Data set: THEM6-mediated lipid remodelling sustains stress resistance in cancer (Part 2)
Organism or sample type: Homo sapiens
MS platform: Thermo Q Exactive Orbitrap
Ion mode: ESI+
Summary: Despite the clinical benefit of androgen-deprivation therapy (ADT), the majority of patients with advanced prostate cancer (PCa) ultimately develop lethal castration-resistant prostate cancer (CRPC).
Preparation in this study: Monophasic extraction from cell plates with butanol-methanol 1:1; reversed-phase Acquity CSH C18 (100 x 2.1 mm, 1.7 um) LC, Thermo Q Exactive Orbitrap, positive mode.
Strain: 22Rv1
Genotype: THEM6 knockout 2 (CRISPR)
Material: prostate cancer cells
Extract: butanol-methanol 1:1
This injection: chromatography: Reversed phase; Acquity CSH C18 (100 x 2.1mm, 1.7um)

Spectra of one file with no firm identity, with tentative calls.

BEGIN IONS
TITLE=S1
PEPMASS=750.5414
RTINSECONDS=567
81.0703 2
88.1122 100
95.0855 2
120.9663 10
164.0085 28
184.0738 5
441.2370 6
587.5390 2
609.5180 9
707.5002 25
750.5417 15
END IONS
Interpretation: Probably PE O-36:3, C41H78NO7P, as [M+Na]+.
Peaks:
750.5417: C41H78NNaO7P+ (precursor)
707.5002: C39H73NaO7P+ (loss of C2H5N)
441.2370: C21H39NaO6P+
164.0085: C2H8NNaO4P+
88.1122: C5H14N+

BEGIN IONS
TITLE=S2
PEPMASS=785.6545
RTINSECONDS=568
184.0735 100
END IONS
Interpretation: Probably SM 40:2;O2, C45H89N2O6P, as [M+H]+.
Peaks:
184.0735: C5H15NO4P+

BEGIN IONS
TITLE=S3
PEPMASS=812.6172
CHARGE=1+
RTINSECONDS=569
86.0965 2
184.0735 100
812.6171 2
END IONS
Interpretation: Ion C46H87NO8P+, likely [M+H]+ of C46H86NO8P; structure open. Class: Glycerophospholipids.
Peaks:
812.6171: C46H87NO8P+ (precursor)
184.0735: C5H15NO4P+

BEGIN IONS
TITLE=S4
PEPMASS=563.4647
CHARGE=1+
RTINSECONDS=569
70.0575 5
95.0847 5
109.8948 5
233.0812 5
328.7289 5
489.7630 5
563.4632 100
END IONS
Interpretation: Composition C33H64NaO5+; not identified further. This ion alone may not settle the call.

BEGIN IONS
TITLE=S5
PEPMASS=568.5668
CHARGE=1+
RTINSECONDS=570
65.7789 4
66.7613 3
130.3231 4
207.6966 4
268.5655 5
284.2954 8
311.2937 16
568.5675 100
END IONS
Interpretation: Composition C36H74NO3+; not identified further. Class: Fatty Acyls.
Peaks:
568.5675: C36H74NO3+ (precursor)
311.2937: C20H39O2+
284.2954: C18H38NO+

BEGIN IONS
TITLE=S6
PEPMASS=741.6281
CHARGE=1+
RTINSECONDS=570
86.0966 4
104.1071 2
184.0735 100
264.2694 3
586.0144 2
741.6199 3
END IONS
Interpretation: A weak lead: SM 38:1;O2, C43H87N2O6P, [M+H-H2O]+.
Peaks:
741.6199: C43H86N2O5P+ (precursor)
184.0735: C5H15NO4P+
86.0966: C5H12N+

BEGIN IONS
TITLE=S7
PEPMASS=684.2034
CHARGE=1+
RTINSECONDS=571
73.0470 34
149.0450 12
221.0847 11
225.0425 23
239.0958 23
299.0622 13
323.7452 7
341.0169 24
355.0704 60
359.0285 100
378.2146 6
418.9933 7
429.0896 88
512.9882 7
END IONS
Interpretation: Reads as siloxane background ion.

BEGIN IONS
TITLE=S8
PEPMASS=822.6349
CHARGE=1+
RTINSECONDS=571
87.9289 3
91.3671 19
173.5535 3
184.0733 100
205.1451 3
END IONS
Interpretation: A weak lead: PC O-40:5, C48H88NO7P, [M+H]+.
Peaks:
184.0733: C5H15NO4P+

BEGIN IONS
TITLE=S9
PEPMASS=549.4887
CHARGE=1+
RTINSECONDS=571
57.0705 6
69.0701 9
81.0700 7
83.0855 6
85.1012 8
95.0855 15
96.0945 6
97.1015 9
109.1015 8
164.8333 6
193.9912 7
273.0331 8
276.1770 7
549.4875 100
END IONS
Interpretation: Ion formula probably C35H65O4+.
Peaks:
549.4875: C35H65O4+ (precursor)
109.1015: C8H13+
97.1015: C7H13+
95.0855: C7H11+
85.1012: C6H13+
83.0855: C6H11+
81.0700: C6H9+
69.0701: C5H9+
57.0705: C4H9+

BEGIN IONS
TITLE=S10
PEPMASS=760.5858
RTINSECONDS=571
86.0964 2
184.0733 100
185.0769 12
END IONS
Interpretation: Probably PC 34:1, C42H82NO8P, as [M+H]+.
Peaks:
184.0733: C5H15NO4P+

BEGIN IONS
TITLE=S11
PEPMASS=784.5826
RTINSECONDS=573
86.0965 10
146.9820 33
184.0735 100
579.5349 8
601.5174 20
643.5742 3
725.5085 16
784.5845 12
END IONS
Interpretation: Ion formula probably C42H84NNaO8P+. Class: Glycerophospholipids.
Peaks:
784.5845: C42H84NNaO8P+ (precursor)
725.5085: C39H75NaO8P+ (loss of C3H9N)
146.9820: C2H5NaO4P+
86.0965: C5H12N+

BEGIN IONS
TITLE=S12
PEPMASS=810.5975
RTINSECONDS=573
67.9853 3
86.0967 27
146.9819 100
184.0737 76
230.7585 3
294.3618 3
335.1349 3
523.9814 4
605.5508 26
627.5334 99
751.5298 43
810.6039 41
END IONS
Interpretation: Probably PC 36:1, C44H86NO8P, as [M+Na]+. This ion alone may not settle the call.
Peaks:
810.6039: C44H86NNaO8P+ (precursor)
146.9819: C2H5NaO4P+
86.0967: C5H12N+

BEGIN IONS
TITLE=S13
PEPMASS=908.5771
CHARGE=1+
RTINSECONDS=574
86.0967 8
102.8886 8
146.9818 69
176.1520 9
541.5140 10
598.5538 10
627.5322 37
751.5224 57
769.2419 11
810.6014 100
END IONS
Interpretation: Losses from the precursor: H3PO4 to 810.6014. By mass alone: 86.0967 C5H12N+. No formula scored well. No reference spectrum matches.

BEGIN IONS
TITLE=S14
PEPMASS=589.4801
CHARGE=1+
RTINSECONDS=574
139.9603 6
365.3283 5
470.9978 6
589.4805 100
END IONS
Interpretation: Composition C35H66NaO5+; not identified further. This ion alone may not settle the call.

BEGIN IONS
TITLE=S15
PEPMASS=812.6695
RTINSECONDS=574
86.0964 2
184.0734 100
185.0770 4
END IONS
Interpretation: Probably SM 42:3;O2, C47H91N2O6P, as [M+H]+. What was isolated is the M+1 isotope of that ion.

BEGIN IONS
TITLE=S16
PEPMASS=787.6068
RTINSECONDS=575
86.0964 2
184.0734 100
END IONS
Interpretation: Ion formula probably C44H85NO8P+. What was isolated is the M+1 isotope of that ion.

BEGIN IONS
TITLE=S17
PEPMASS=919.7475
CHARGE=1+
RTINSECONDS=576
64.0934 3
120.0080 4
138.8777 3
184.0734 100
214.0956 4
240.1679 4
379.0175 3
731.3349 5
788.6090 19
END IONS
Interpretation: Probably PS O-45:1, C51H100NO9P, as [M+NH4]+.
Peaks:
184.0734: C5H15NO4P+

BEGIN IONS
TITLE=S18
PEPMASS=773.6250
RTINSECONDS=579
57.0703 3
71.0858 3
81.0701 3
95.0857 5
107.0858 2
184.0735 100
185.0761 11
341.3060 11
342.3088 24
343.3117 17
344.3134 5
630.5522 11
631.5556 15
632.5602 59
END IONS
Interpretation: Probably PC O-36:2, C44H86NO7P, as [M+H]+. What was isolated is the M+1 isotope of that ion.

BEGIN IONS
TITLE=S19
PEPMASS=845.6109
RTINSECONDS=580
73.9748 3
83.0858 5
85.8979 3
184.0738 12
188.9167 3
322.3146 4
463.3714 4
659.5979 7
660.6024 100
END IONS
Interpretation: Composition C46H87NO10P+; not identified further. What was isolated is the M+1 isotope of that ion.

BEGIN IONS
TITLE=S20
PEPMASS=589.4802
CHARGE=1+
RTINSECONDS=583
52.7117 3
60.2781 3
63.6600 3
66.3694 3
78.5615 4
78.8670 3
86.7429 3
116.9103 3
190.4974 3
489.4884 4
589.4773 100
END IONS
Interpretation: Composition C35H66NaO5+; not identified further. This ion alone may not settle the call.

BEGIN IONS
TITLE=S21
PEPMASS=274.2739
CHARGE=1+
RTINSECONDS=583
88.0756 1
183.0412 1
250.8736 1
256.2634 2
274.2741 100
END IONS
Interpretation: Composition C16H36NO2+; not identified further.
Candidates, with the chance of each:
Palmitic acid, CCCCCCCCCCCCCCCC(=O)O as [M+NH4]+ 30%
Lauryldiethanolamine, CCCCCCCCCCCCN(CCO)CCO as [M+H]+ 9%
other 61%
Peaks:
274.2741: C16H36NO2+ (precursor)
256.2634: C16H34NO+ (loss of H2O)
88.0756: C4H10NO+ (loss of C12H26O)

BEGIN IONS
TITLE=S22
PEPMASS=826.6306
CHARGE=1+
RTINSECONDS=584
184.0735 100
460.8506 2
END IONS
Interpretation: Ion formula probably C47H89NO8P+. Class: Glycerophospholipids.
Peaks:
184.0735: C5H15NO4P+

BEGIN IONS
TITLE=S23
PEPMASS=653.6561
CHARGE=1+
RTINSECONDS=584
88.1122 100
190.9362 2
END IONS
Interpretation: By mass alone: 88.1122 C5H14N+. Formula candidates: C41H85N2O3+, score 0.45. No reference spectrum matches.

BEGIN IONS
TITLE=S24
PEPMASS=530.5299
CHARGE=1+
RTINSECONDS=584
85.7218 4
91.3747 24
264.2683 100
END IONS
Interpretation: A weak lead: Cer 36:1;O2, C36H71NO3, [M+H-2H2O]+. This ion alone may not settle the call.
Peaks:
264.2683: C18H34N+

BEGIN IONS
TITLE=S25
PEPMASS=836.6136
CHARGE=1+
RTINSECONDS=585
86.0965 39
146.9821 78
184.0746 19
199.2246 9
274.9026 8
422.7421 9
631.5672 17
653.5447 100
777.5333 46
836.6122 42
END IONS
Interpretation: Probably PC 38:2, C46H88NO8P, as [M+Na]+. This ion alone may not settle the call.
Peaks:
836.6122: C46H88NNaO8P+ (precursor)
631.5672: C41H75O4+
146.9821: C2H5NaO4P+
86.0965: C5H12N+

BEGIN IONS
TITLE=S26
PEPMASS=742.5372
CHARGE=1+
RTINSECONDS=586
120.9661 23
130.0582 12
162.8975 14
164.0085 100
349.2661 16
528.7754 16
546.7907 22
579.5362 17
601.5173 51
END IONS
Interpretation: Ion formula probably C39H78NNaO8P+. Class: Glycerophospholipids.
Peaks:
601.5173: C37H70NaO4+ (loss of C2H8NO4P)
579.5362: C37H71O4+ (loss of C2H7NNaO4P)
164.0085: C2H8NNaO4P+

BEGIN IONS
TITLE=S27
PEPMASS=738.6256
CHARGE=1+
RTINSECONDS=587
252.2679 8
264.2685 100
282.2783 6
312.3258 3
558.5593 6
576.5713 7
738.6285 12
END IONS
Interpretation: Probably HexCer 38:1;O2, C44H85NO8, as [M+H-H2O]+.
Peaks:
738.6285: C44H84NO7+ (precursor)
576.5713: C38H74NO2+ (loss of C6H10O5)
558.5593: C38H72NO+ (loss of C6H12O6)
282.2783: C18H36NO+
264.2685: C18H34N+
252.2679: C17H34N+

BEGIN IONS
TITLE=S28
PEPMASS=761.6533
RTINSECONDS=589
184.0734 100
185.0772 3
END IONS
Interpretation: Ion C43H90N2O6P+, likely [M+H]+ of C43H89N2O6P; structure open.
Peaks:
184.0734: C5H15NO4P+

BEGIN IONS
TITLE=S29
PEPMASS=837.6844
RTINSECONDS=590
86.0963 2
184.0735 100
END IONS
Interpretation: Ion formula probably C47H95N2NaO6P+.
